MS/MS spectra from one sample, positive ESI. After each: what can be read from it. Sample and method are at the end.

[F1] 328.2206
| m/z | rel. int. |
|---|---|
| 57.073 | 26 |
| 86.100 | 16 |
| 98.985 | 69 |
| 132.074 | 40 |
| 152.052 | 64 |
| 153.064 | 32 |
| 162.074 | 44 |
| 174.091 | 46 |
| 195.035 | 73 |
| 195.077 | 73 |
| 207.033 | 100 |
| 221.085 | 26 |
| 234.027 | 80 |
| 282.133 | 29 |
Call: Best ion formula, uncertain: C16H30N3O4+. This ion alone may not settle the call. Much of the strong signal is not assigned to this ion. Elutes at 3.8 min.

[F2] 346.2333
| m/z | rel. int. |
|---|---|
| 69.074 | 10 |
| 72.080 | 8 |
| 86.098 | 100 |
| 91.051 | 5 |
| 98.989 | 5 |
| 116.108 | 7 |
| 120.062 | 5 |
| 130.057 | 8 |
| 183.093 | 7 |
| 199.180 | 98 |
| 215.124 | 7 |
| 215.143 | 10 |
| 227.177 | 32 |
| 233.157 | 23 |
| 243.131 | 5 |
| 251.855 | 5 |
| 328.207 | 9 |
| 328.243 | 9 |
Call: Ion formula C16H32N3O5+; adduct and structure open. This scan alone may not settle the call. Elutes at 3.8 min.

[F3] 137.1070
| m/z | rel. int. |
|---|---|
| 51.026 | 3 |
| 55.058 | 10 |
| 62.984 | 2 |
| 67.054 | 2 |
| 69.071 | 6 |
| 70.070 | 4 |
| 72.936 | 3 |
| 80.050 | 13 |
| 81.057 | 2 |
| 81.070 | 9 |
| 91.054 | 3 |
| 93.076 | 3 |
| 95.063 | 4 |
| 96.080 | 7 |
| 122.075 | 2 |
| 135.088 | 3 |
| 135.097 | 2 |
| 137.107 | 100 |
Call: Ion formula C8H13N2+; adduct and structure open. This scan alone may not settle the call. Elutes at 3.8 min.

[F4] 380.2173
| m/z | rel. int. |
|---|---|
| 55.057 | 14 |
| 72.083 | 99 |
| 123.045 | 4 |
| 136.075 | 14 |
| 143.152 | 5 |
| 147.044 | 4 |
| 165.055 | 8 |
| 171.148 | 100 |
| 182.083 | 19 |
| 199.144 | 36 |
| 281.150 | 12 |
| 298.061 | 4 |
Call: Tentatively Val-Val-Tyr, CC(C)C(N)C(=O)NC(C(=O)NC(Cc1ccc(O)cc1)C(=O)O)C(C)C or a related isomer (C19H29N3O5, [M+H]+). Likely class: Polypeptides. (p = 0.53). Elutes at 3.8 min.
Peak assignments: 123.045 C7H7O2+; 165.055 C9H9O3+; 171.148 C9H19N2O+; 182.083 C12H10N2+•; 199.144 C10H19N2O2+; 281.150 C14H21N2O4+ (loss of C5H9NO)
Structure candidates for C19H29N3O5 [M+H]+, most likely first: Val-Val-Tyr, CC(C)C(N)C(=O)NC(C(=O)NC(Cc1ccc(O)cc1)C(=O)O)C(C)C (0.41); not listed (0.59)

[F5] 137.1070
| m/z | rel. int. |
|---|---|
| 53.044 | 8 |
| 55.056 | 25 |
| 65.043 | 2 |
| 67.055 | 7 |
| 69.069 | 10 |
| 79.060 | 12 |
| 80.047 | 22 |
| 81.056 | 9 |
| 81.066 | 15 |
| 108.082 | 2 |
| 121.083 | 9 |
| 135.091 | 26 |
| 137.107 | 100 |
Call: Ion formula C8H13N2+; adduct and structure open. Elutes at 3.8 min.

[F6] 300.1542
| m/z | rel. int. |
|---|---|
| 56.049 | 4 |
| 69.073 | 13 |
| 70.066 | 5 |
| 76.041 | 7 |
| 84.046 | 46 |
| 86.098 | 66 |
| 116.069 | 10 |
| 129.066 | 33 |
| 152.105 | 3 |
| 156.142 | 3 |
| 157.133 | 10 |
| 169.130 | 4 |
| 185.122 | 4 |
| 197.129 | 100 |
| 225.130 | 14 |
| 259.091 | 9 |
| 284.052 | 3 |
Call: C13H22N3O5+; most likely C13H21N3O5 as [M+H]+. No structure assigned. (p = 0.77). Elutes at 3.8 min.
Peak assignments: 70.066 C4H8N+; 84.046 C4H6NO+; 86.098 C5H12N+; 129.066 C5H9N2O2+; 157.133 C8H17N2O+; 197.129 C10H17N2O2+

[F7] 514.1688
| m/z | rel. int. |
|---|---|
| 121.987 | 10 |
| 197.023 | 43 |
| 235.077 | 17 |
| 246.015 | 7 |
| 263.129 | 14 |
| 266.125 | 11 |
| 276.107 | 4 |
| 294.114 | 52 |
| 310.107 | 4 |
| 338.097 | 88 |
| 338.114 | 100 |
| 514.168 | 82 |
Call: Candidate ion formulas, none certain: C24H29NNaO10+ (100% of fragment height). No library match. Elutes at 3.9 min.

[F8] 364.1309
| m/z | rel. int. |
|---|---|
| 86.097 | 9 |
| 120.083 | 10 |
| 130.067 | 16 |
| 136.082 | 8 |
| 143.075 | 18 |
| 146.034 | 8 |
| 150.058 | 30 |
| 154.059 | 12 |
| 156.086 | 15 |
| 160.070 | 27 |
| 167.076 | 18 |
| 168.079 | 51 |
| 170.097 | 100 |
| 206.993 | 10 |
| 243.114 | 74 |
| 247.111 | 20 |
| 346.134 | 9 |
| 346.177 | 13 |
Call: Small ions: 170.097 C12H12N+, 86.097 C5H12N+. Formula: undetermined. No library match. Elutes at 3.9 min.

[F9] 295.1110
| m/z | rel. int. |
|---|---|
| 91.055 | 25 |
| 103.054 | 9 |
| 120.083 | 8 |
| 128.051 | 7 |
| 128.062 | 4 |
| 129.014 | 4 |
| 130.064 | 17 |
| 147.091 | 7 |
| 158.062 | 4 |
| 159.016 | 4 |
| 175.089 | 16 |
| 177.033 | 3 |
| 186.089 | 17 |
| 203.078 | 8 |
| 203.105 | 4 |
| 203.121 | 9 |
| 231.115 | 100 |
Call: C14H19N2O3S+; most likely C14H18N2O3S as [M+H]+. No structure assigned. Likely class: Carboxylic acids and derivatives. (p = 0.90). Elutes at 3.9 min.
Peak assignments: 91.055 C7H7+; 103.054 C8H7+; 128.051 C9H6N+; 130.064 C9H8N+; 147.091 C9H11N2+; 231.115 C13H15N2O2+ (loss of CH4OS)

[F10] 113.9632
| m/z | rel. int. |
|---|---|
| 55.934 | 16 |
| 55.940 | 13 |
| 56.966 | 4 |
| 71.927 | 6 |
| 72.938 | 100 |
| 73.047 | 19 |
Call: Reads as inorganic or metal-containing ion. (p = 0.80). Elutes at 4.0 min.

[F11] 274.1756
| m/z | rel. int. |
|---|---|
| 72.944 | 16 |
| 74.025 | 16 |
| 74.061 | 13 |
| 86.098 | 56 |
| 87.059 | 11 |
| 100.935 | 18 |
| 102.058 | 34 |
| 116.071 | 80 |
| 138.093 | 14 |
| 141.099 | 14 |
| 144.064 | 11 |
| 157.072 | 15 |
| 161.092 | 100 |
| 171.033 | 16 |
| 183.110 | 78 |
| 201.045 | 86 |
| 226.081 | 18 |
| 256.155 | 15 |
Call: C12H24N3O4+; most likely C12H23N3O4 as [M+H]+. No structure assigned. Much of the strong signal is not assigned to this ion. Elutes at 4.0 min.

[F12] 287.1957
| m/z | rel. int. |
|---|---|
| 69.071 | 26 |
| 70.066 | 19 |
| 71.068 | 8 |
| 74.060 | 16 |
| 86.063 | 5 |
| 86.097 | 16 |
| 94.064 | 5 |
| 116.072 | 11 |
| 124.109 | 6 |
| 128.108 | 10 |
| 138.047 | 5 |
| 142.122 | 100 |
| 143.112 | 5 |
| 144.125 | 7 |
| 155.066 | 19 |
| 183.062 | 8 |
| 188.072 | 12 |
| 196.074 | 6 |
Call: C14H27N2O4+; most likely C14H26N2O4 as [M+H]+. No structure assigned. Likely class: Carboxylic acids and derivatives. (p = 0.86). Elutes at 4.0 min.
Peak assignments: 70.066 C4H8N+; 74.060 C3H8NO+; 86.097 C5H12N+; 116.072 C5H10NO2+; 142.122 C8H16NO+

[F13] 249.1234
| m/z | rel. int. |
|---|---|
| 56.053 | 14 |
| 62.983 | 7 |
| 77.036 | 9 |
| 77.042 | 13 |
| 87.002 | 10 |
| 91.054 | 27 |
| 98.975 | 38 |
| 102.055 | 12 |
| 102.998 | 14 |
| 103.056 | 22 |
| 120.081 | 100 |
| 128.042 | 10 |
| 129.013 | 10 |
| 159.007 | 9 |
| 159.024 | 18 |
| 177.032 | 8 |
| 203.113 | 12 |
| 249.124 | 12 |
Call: C13H17N2O3+; most likely C13H16N2O3 as [M+H]+. No structure assigned. Elutes at 4.0 min.

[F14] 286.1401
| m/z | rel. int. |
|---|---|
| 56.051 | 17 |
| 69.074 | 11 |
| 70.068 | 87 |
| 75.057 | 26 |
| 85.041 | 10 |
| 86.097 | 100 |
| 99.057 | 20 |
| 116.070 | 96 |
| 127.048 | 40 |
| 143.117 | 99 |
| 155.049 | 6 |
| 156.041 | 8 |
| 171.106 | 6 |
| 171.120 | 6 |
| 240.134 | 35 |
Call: Precursor loses CH2O2 to 240.134. Candidate ion formulas, none certain: C12H20N3O5+ (49% of fragment height). Top candidate: [M+H]+ of C12H19N3O5. Under C12H20N3O5+: main product ions: 240.134 C11H18N3O3+, 156.041 C5H6N3O3+, 155.049 C11H7O+, 143.117 C7H15N2O+, 116.070 C5H10NO2+, 86.097 C5H12N+. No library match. Elutes at 4.0 min.

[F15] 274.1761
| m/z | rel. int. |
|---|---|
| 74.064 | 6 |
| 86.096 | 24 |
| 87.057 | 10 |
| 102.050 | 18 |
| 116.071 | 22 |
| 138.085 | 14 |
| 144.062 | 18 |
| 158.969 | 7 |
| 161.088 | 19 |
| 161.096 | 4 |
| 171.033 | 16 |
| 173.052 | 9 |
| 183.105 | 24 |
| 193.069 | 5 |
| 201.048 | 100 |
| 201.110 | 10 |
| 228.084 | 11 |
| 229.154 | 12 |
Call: Best ion formula, uncertain: C12H24N3O4+. This scan alone may not settle the call. Much of the strong signal is not assigned to this ion. Elutes at 4.0 min.

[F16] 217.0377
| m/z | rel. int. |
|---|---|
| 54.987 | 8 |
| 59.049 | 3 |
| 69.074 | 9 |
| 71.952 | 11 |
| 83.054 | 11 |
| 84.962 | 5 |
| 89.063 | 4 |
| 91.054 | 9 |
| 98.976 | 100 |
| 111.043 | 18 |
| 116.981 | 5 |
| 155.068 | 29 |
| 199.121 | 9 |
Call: Candidate ion formulas, none certain: C5H15O5P2+ (28% of fragment height). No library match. Elutes at 4.0 min.

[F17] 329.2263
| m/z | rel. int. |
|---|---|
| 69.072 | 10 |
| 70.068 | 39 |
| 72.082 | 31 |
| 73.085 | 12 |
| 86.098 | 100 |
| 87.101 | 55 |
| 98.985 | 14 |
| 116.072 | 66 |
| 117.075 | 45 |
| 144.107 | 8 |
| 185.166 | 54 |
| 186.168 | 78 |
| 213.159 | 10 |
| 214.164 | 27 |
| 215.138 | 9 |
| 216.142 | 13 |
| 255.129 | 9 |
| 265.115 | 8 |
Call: Best ion formula, uncertain: C16H30N3O4+. The selected precursor is its M+1 isotope peak. Elutes at 4.0 min.

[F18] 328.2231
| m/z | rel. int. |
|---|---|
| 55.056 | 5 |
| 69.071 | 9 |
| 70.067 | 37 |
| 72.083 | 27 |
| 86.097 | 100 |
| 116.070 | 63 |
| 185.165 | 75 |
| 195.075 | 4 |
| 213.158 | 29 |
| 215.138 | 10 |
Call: Tentatively Leu-Val-Pro, CC(C)CC(N)C(=O)NC(C(=O)N1CCCC1C(=O)O)C(C)C or a related isomer (C16H29N3O4, [M+H]+). Likely class: Carboxylic acids and derivatives. (p = 0.52). Elutes at 4.0 min.
Peak assignments: 69.071 C5H9+; 86.097 C5H12N+; 116.070 C5H10NO2+; 185.165 C10H21N2O+
Structure candidates for C16H29N3O4 [M+H]+, most likely first: Ile-Val-Pro, CCC(C)C(N)C(=O)NC(C(=O)N1CCCC1C(=O)O)C(C)C (0.10); Val-Ile-Pro, CCC(C)C(NC(=O)C(N)C(C)C)C(=O)N1CCCC1C(=O)O (0.08); Leu-Val-Pro, CC(C)CC(N)C(=O)NC(C(=O)N1CCCC1C(=O)O)C(C)C (0.06); Val-Leu-Pro, CC(C)CC(NC(=O)C(N)C(C)C)C(=O)N1CCCC1C(=O)O (0.04); not listed (0.72)

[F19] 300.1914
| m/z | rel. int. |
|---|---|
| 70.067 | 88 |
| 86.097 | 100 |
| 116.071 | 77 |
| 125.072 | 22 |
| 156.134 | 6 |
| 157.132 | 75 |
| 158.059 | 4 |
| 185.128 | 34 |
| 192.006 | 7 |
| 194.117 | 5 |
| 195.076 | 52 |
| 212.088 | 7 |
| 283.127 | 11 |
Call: C14H26N3O4+; most likely C14H25N3O4 as [M+H]+. No structure assigned. This scan alone may not settle the call. (p = 0.82). Elutes at 4.1 min.
Peak assignments: 86.097 C5H12N+; 116.071 C5H10NO2+; 125.072 C6H9N2O+; 185.128 C9H17N2O2+; 194.117 C11H16NO2+
Structure candidates for C14H25N3O4 [M+H]+, most likely first: Pro-Ile-Ala, CCC(C)C(NC(=O)C1CCCN1)C(=O)NC(C)C(=O)O (0.24); not listed (0.76)

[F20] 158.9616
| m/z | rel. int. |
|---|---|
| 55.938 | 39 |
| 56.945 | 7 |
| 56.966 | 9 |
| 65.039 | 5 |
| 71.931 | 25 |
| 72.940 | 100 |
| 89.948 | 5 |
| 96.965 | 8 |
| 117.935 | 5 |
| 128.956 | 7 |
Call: Reads as inorganic or metal-containing ion. (p = 0.80). Elutes at 4.1 min.

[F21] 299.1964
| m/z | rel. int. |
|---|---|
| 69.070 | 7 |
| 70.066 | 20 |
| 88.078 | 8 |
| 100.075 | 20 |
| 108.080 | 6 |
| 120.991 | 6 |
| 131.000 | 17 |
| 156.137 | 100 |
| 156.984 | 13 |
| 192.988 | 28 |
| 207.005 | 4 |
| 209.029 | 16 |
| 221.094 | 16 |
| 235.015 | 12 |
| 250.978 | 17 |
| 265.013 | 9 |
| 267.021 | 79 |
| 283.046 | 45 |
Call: Small ions: 70.066 C4H8N+, 69.070 C5H9+. Formula: undetermined. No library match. Elutes at 4.1 min.

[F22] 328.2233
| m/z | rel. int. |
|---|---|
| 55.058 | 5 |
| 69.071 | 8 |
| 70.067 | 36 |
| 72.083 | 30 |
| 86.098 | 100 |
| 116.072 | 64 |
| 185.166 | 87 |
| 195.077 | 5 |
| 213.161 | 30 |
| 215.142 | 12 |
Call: C16H30N3O4+; most likely C16H29N3O4 as [M+H]+. No structure assigned. Likely class: Carboxylic acids and derivatives. This ion alone may not settle the call. (p = 0.93). Elutes at 4.1 min.
Peak assignments: 69.071 C5H9+; 116.072 C5H10NO2+; 185.166 C10H21N2O+; 213.161 C11H21N2O2+; 215.142 C13H17N3+•

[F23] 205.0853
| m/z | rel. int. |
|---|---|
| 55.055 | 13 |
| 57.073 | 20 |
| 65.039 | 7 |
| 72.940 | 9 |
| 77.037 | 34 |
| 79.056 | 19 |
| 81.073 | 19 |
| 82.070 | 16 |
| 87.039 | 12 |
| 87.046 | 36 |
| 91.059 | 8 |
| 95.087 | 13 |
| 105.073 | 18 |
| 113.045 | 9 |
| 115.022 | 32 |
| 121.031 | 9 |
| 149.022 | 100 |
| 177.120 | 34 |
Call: Best ion formula, uncertain: C12H13O3+. Much of the strong signal is not assigned to this ion. Elutes at 4.1 min.

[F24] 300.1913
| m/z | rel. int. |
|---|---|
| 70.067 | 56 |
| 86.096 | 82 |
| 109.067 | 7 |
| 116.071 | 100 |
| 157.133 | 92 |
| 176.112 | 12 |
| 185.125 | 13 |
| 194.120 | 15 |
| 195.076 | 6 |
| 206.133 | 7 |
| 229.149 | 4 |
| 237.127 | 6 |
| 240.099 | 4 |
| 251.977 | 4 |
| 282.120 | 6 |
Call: C14H26N3O4+; most likely C14H25N3O4 as [M+H]+. No structure assigned. This scan alone may not settle the call. (p = 0.80). Elutes at 4.1 min.
Peak assignments: 86.096 C5H12N+; 116.071 C5H10NO2+; 157.133 C8H17N2O+
Structure candidates for C14H25N3O4 [M+H]+, most likely first: Pro-Ile-Ala, CCC(C)C(NC(=O)C1CCCN1)C(=O)NC(C)C(=O)O (0.24); not listed (0.76)

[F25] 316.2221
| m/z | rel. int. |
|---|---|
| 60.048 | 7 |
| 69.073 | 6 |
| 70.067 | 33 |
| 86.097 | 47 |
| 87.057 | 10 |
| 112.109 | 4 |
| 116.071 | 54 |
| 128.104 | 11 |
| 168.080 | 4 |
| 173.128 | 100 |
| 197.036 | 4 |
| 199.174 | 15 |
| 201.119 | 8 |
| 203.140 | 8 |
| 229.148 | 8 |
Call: Best ion formula, uncertain: C15H30N3O4+. The call may need more than this one scan. (p = 0.66). Elutes at 4.1 min.
Peak assignments: 86.097 C5H12N+; 116.071 C5H10NO2+; 173.128 C8H17N2O2+; 203.140 C9H19N2O3+

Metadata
Source given for the study: vinegar
Instrument: Agilent 5977B,  TripleTOF5600
Sample: material: commercial vinegar
Title: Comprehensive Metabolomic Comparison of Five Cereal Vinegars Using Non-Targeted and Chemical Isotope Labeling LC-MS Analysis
